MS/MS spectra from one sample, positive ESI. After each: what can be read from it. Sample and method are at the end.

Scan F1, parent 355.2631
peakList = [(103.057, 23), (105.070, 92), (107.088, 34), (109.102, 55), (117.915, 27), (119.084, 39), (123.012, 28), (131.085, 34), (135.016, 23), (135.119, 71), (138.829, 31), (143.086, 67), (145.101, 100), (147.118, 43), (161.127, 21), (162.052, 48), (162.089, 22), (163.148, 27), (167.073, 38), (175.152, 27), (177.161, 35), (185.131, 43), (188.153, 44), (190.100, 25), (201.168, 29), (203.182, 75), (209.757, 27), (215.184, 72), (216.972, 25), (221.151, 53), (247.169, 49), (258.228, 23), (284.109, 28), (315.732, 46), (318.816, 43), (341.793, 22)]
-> Tentative composition C24H35O2+. Some main peaks are unassigned, so the spectrum may be mixed. Retention 7.4 min. CE 15.

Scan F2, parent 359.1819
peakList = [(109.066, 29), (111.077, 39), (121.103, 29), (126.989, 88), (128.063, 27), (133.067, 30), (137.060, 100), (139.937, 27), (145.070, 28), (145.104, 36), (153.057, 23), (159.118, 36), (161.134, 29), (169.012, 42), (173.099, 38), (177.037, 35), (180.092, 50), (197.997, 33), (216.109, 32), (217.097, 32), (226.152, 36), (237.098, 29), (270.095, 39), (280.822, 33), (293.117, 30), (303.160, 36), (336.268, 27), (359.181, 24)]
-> The ion at 180.092 would be the monomer if this is a proton-bound dimer. Small ions: 159.118 C12H15+, 109.066 C7H9O+. No formula scored well. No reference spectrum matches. Retention 7.4 min. CE 15.

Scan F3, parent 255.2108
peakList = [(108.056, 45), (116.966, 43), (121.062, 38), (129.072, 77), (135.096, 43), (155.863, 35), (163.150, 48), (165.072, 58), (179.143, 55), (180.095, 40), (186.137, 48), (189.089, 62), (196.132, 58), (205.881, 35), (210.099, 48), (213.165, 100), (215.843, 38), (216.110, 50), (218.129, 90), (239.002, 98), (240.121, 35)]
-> Tentative composition C19H27+. Possibly formed in the source. Some main peaks are unassigned, so the spectrum may be mixed. Retention 7.5 min. CE 15.

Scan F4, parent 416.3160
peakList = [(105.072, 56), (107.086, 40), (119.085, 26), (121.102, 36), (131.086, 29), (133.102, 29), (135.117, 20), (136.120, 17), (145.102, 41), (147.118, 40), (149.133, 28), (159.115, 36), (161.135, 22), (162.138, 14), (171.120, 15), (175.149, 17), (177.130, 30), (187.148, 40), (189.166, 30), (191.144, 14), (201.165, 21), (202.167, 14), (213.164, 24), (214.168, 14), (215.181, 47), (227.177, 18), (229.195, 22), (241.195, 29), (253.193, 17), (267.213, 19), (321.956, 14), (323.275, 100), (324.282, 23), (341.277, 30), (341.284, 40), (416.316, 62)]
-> Tentatively Glycolithocholic acid, CC(CCC(=O)NCC(=O)O)C1CCC2C3CCC4CC(O)CCC4(C)C3CCC12C or a related isomer (C26H43NO4, [M+H-H2O]+). Class: Steroids and steroid derivatives. (p = 0.67). Retention 7.5 min. CE 15.
Peak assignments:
  107.086 = C8H11+
  119.085 = C9H11+
  121.102 = C9H13+
  131.086 = C10H11+
  133.102 = C10H13+
  135.117 = C10H15+
  145.102 = C11H13+
  147.118 = C11H15+
  149.133 = C11H17+
  175.149 = C13H19+
  187.148 = C14H19+
  189.166 = C14H21+
  191.144 = C13H19O+
  201.165 = C15H21+
  213.164 = C16H21+
  215.181 = C16H23+
  229.195 = C17H25+
  241.195 = C18H25+
  267.213 = C20H27+
  323.275 = C24H35+
  341.284 = C24H37O+
  416.316 = C26H42NO3+ (precursor)

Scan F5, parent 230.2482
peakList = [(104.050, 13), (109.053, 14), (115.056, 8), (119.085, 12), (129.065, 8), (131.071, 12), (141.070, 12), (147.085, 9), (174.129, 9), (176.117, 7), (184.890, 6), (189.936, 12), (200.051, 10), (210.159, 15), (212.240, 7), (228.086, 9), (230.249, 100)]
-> Tentative composition C14H32NO+. This scan alone may not settle the call. Retention 7.5 min. CE 15.

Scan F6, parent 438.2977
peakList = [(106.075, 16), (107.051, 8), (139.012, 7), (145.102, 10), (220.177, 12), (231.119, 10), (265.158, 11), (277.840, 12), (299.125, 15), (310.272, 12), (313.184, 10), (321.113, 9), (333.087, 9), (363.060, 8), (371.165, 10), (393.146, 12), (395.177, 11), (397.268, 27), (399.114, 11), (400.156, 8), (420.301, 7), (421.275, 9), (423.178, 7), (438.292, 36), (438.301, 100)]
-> Ion formula C26H41NNaO3+; adduct and structure open. This ion alone may not settle the call. Retention 7.5 min. CE 15.

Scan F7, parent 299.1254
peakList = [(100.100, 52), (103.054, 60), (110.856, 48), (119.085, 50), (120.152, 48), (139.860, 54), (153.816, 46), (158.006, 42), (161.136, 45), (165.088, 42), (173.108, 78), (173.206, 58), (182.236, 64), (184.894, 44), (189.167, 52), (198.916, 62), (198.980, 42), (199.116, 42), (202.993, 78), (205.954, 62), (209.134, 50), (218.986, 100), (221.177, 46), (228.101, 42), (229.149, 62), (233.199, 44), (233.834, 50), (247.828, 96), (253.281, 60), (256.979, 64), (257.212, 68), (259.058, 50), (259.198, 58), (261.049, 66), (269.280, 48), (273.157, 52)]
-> Tentative composition C16H20NaO4+. This ion alone may not settle the call. Some main peaks are unassigned, so the spectrum may be mixed. Retention 7.6 min. CE 15.

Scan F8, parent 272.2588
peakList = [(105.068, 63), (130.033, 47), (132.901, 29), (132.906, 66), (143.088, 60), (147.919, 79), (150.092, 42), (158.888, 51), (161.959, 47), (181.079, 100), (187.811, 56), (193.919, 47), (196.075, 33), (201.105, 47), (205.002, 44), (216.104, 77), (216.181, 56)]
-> Tentative composition C16H34NO2+. Some main peaks are unassigned, so the spectrum may be mixed. Retention 7.6 min. CE 15.

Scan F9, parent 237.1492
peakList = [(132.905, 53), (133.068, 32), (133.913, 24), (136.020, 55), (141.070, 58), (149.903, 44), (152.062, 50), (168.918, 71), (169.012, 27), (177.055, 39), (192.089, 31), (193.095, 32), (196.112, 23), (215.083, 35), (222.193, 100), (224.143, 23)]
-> Tentative composition C14H21O3+. This scan alone may not settle the call. Some main peaks are unassigned, so the spectrum may be mixed. Retention 7.6 min. CE 15.

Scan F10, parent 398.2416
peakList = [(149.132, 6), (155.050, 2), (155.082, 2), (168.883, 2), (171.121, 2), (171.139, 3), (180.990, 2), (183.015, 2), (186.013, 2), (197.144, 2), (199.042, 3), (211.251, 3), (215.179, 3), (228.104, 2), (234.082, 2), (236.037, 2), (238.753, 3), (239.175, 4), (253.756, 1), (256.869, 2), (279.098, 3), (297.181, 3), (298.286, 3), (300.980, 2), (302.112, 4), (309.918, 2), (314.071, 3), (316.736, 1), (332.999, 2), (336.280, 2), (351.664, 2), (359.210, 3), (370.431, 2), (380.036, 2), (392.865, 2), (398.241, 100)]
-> Ion formula C21H33N3NaO3+; adduct and structure open. This ion alone may not settle the call. Retention 7.6 min. CE 15.

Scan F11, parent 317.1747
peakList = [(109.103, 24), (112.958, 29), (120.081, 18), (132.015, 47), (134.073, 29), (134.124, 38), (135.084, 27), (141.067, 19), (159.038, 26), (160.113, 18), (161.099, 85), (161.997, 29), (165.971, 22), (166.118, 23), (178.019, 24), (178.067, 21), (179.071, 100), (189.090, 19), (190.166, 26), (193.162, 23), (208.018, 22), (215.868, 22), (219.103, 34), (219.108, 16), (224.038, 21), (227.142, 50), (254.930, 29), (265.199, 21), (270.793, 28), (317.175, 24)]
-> Small ions: 160.113 C11H14N+, 120.081 C8H10N+. No formula scored well. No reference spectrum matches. Retention 7.7 min. CE 15.

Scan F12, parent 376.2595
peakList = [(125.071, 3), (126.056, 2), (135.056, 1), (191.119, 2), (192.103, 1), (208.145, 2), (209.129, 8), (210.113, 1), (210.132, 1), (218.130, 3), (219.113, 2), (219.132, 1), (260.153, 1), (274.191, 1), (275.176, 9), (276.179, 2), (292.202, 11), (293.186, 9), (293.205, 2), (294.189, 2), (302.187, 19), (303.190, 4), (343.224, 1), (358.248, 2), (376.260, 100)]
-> [M+H]+ of C21H33N3O3, probably CC(C)(C)C(=O)Nc1cc(NC(=O)C(C)(C)C)cc(NC(=O)C(C)(C)C)c1. Class: Benzene and substituted derivatives. (p = 0.70). Retention 7.7 min. CE 15.
Structure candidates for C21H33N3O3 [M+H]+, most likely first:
  0.70 CC(C)(C)C(=O)Nc1cc(NC(=O)C(C)(C)C)cc(NC(=O)C(C)(C)C)c1
  0.30 other
Peak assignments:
  125.071 = C6H9N2O+
  126.056 = C6H8NO2+
  191.119 = C11H15N2O+
  208.145 = C11H18N3O+
  209.129 = C11H17N2O2+
  210.113 = C11H16NO3+
  218.130 = C12H16N3O+
  219.113 = C12H15N2O2+
  275.176 = C16H23N2O2+ (piece *c1cc(NC(=O)C(C)(C)C)cc(NC(=O)C(C)(C)C)c1)
  292.202 = C16H26N3O2+ (piece *Nc1cc(NC(=O)C(C)(C)C)cc(NC(=O)C(C)(C)C)c1)
  293.186 = C16H25N2O3+
  302.187 = C17H24N3O2+
  358.248 = C21H32N3O2+
  376.260 = C21H34N3O3+ (precursor)

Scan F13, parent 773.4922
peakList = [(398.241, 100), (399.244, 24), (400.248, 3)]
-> Tentative composition C42H66N6NaO6+. (p = 0.53). Retention 7.7 min. CE 15.

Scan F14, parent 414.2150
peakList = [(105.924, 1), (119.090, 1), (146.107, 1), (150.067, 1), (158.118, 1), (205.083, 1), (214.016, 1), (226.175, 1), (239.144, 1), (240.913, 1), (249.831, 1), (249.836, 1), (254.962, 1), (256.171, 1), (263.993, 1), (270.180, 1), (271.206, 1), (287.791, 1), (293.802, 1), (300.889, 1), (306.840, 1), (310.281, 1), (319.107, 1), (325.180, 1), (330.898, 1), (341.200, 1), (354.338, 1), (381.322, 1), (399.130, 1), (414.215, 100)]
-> Ion formula C21H33KN3O3+; adduct and structure open. This ion alone may not settle the call. Retention 7.7 min. CE 15.

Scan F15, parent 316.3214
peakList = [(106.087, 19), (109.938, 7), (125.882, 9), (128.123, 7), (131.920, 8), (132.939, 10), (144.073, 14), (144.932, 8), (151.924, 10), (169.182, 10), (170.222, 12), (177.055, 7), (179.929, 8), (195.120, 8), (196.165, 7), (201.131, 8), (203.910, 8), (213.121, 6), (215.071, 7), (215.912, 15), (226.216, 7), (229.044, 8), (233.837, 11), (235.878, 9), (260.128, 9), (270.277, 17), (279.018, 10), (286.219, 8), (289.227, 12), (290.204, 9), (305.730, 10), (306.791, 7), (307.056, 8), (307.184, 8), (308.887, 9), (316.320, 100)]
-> Tentative composition C19H42NO2+. Retention 7.8 min. CE 15.

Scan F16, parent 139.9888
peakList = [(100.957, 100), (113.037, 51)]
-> Reads as inorganic or metal-containing ion. This scan alone may not settle the call. (p = 0.78). Retention 7.8 min. CE 15.

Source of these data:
MS platform: Waters SYNAPT G2-S
